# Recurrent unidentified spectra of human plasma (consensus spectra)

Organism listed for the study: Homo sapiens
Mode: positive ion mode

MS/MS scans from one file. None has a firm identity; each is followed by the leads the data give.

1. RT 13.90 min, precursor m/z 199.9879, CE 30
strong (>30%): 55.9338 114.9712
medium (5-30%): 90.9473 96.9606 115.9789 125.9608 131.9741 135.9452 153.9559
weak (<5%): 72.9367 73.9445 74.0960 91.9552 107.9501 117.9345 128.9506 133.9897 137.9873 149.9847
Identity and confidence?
Likely inorganic or metal-containing ion. Estimated probability 0.80.

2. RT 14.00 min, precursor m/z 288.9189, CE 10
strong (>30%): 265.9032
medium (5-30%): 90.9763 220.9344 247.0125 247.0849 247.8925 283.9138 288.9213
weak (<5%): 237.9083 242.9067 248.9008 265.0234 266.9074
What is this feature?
Likely inorganic or metal-containing ion. Estimated probability 0.80.

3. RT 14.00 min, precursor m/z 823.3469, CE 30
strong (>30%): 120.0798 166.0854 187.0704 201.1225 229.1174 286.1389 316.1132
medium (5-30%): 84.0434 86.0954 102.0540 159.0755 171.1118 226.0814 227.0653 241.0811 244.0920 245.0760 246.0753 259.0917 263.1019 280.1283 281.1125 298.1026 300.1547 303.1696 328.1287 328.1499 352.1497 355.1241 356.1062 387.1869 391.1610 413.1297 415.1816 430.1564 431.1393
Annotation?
[M+H]+ of C35H50N8O15; a weak lead is CC(C)CC(NC(=O)C(N)CC(=O)O)C(=O)NCC(=O)NC(CCC(=O)O)C(=O)NC(CCC(=O)O)C(=O)NC(CC(N)=O)C(=O)NC(Cc1ccccc1)C(=O)O or something close to it. Estimated probability 0.50.
Fragment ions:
- 120.0798 C8H10N+
- 159.0755 C6H11N2O3+
- 166.0854 C9H12NO2+
- 201.1225 C9H17N2O3+
- 226.0814 C9H12N3O4+
- 229.1174 C10H17N2O4+
- 241.0811 C10H13N2O5+
- 244.0920 C9H14N3O5+
- 245.0760 C9H13N2O6+
- 246.0753 C13H12NO4+
- 259.0917 C10H15N2O6+
- 263.1019 C13H15N2O4+
- 280.1283 C13H18N3O4+
- 281.1125 C13H17N2O5+
- 286.1389 C12H20N3O5+
- 298.1026 C12H16N3O6+
- 300.1547 C13H22N3O5+
- 303.1696 C17H23N2O3+
- 316.1132 C12H18N3O7+
- 328.1287 C17H18N3O4+
- 328.1499 C14H22N3O6+
- 352.1497 C16H22N3O6+
Ranked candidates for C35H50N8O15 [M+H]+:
- CC(C)CC(NC(=O)C(N)CC(=O)O)C(=O)NCC(=O)NC(CCC(=O)O)C(=O)NC(CCC(=O)O)C(=O)NC(CC(N)=O)C(=O)NC(Cc1ccccc1)C(=O)O (11%)
- other (89%)

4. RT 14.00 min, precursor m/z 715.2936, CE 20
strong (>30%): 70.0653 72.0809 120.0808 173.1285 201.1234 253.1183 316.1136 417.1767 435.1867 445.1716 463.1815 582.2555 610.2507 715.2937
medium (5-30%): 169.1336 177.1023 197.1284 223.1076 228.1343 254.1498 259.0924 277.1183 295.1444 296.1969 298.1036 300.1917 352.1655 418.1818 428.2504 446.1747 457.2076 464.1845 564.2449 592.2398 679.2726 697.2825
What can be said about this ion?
Tentative composition C33H43N6O12+. Estimated probability 0.56.
Fragment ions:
- 70.0653 C4H8N+
- 72.0809 C4H10N+
- 120.0808 C8H10N+
- 169.1336 C9H17N2O+
- 173.1285 C8H17N2O2+
- 177.1023 C10H13N2O+
- 197.1284 C10H17N2O2+
- 201.1234 C9H17N2O3+
- 223.1076 C11H15N2O3+
- 228.1343 C10H18N3O3+
- 253.1183 C12H17N2O4+
- 254.1498 C12H20N3O3+
- 259.0924 C10H15N2O6+
- 277.1183 C14H17N2O4+
- 295.1444 C18H19N2O2+
- 296.1969 C15H26N3O3+
- 298.1036 C12H16N3O6+
- 300.1917 C14H26N3O4+
- 316.1136 C12H18N3O7+
- 352.1655 C20H22N3O3+
- 428.2504 C19H34N5O6+
- 610.2507 C30H36N5O9+
- 679.2726 C33H39N6O10+ (2 H2O lost)
- 697.2825 C33H41N6O11+ (H2O lost)
- 715.2937 C33H43N6O12+ (precursor)

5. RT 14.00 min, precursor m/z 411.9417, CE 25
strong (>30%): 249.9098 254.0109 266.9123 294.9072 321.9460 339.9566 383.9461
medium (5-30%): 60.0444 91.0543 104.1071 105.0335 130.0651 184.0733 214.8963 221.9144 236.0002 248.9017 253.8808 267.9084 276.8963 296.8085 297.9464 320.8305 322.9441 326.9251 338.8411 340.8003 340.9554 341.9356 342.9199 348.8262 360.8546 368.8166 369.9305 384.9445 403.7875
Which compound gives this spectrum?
Likely inorganic or metal-containing ion. Estimated probability 0.65.

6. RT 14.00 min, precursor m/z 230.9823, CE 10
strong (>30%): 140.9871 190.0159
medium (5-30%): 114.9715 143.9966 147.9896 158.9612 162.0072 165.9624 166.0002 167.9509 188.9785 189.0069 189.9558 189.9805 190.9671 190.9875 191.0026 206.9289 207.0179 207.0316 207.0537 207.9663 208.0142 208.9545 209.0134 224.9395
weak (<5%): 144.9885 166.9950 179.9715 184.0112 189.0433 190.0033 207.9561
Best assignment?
Likely inorganic or metal-containing ion. Estimated probability 0.80.

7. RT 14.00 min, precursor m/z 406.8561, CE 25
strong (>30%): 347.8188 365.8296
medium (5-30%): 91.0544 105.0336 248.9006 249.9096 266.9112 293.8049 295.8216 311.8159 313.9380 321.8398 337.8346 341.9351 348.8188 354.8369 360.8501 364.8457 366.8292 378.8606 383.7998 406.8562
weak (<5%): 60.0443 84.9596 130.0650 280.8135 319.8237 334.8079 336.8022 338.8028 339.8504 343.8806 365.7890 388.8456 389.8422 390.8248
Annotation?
Likely inorganic or metal-containing ion. Estimated probability 0.80.

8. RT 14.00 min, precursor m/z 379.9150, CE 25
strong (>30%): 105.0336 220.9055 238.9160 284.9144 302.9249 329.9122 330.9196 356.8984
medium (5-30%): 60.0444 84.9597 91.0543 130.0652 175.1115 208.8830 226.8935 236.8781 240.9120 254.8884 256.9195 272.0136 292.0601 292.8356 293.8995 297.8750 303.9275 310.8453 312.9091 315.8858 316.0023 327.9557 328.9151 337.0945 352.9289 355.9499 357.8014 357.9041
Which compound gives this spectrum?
Likely inorganic or metal-containing ion. Estimated probability 0.65.

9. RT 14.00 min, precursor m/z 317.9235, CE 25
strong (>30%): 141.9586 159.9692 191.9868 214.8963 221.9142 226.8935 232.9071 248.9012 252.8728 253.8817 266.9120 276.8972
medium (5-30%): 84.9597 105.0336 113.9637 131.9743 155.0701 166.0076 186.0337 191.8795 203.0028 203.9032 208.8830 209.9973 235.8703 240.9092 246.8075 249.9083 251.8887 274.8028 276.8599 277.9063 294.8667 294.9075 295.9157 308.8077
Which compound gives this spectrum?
Likely inorganic or metal-containing ion. Estimated probability 0.65.

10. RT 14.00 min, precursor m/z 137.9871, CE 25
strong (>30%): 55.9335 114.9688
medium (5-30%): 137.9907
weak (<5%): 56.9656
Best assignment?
Likely inorganic or metal-containing ion. Estimated probability 0.80.

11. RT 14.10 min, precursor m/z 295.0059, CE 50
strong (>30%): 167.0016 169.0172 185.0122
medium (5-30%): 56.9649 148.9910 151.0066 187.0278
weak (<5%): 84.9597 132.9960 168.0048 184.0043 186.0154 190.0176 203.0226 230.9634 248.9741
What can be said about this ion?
Probably not a sample metabolite as such: calcium adduct ion, CaC10H11N2O4S+. Estimated probability 0.54.

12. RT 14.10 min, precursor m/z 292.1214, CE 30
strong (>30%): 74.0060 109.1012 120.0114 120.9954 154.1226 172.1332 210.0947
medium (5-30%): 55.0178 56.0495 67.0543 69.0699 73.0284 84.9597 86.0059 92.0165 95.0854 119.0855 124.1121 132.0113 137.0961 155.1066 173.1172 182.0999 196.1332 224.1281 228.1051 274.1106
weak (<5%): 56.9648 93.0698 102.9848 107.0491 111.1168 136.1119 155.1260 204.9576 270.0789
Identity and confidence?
Likely formula C12H21NO5S ([M+H]+, ion C12H22NO5S+). Estimated probability 0.79.
Fragment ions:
- 55.0178 C3H3O+
- 56.0495 C3H6N+
- 67.0543 C5H7+
- 69.0699 C5H9+
- 73.0284 C3H5O2+
- 74.0060 C2H4NS+
- 86.0059 C3H4NS+
- 92.0165 C2H6NOS+
- 95.0854 C7H11+
- 109.1012 C8H13+
- 111.1168 C8H15+
- 119.0855 C9H11+
- 120.0114 C3H6NO2S+
- 120.9954 C3H5O3S+
- 124.1121 C8H14N+
- 132.0113 C4H6NO2S+
- 137.0961 C9H13O+
- 154.1226 C9H16NO+
- 155.1066 C9H15O2+
- 172.1332 C9H18NO2+
- 173.1172 C9H17O3+
- 182.0999 C10H16NS+
- 196.1332 C11H18NO2+ (CH4O3S lost)
- 210.0947 C11H16NOS+ (CH6O4 lost)
- 224.1281 C12H18NO3+ (H4O2S lost)
- 228.1051 C11H18NO2S+ (CH2O2 + H2O lost)
- 274.1106 C12H20NO4S+ (H2O lost)
Ranked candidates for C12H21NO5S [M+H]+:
- CC(=O)ON1C(C)(C)C=C(COS(C)(=O)=O)C1(C)C (18%)
- CS(=O)(=O)CC(=O)NCC1(CC(=O)O)CCCCC1 (8%)
- 3-[1-(2-methylsulfonylacetyl)piperidin-3-yl]butanoic acid, CC(CC(=O)O)C1CCCN(C(=O)CS(C)(=O)=O)C1 (7%)
- CC(C)(C(=O)O)C1CCCN(C(=O)CS(C)(=O)=O)C1 (3%)
- other (64%)

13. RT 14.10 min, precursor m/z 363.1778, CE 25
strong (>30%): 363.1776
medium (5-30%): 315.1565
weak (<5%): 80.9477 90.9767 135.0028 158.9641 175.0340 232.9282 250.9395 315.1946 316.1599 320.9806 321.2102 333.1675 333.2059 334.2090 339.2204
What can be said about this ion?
Tentative composition C18H28NaO6+. Estimated probability 0.63.
Fragment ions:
- 315.1565 C17H24NaO4+ (CH4O2 lost)
- 333.1675 C17H26NaO5+ (CH2O lost)
- 363.1776 C18H28NaO6+ (precursor)

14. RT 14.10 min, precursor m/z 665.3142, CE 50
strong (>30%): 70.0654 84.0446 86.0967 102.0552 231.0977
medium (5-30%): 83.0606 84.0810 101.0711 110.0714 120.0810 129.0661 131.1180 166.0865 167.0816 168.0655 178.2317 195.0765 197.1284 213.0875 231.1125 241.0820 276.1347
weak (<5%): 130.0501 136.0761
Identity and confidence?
Composition C30H45N6O11+; not identified further. This scan alone may not settle the call. Estimated probability 0.97.
Fragment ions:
- 70.0654 C4H8N+
- 83.0606 C4H7N2+
- 84.0446 C4H6NO+
- 84.0810 C5H10N+
- 86.0967 C5H12N+
- 101.0711 C4H9N2O+
- 102.0552 C4H8NO2+
- 110.0714 C5H8N3+
- 120.0810 C8H10N+
- 129.0661 C5H9N2O2+
- 130.0501 C5H8NO3+
- 131.1180 C6H15N2O+
- 136.0761 C8H10NO+
- 166.0865 C9H12NO2+
- 167.0816 C8H11N2O2+
- 168.0655 C8H10NO3+
- 195.0765 C9H11N2O3+
- 197.1284 C10H17N2O2+
- 231.0977 C9H15N2O5+
- 231.1125 C13H15N2O2+
- 241.0820 C10H13N2O5+
- 276.1347 C14H18N3O3+

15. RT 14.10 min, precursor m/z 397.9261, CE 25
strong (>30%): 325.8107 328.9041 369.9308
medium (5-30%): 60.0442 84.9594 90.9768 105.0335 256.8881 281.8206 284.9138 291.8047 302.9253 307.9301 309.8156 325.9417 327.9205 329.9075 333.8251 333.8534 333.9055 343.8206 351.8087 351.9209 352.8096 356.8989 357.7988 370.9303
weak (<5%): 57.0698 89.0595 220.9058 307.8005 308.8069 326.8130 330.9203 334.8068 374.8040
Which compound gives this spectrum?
Likely inorganic or metal-containing ion. Estimated probability 0.65.

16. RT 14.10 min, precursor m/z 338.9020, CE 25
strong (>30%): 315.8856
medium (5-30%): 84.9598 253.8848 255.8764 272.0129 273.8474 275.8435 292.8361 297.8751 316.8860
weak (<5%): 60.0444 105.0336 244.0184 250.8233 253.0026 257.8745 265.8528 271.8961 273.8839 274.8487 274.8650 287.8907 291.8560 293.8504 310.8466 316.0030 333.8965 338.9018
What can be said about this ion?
Likely inorganic or metal-containing ion. Estimated probability 0.80.
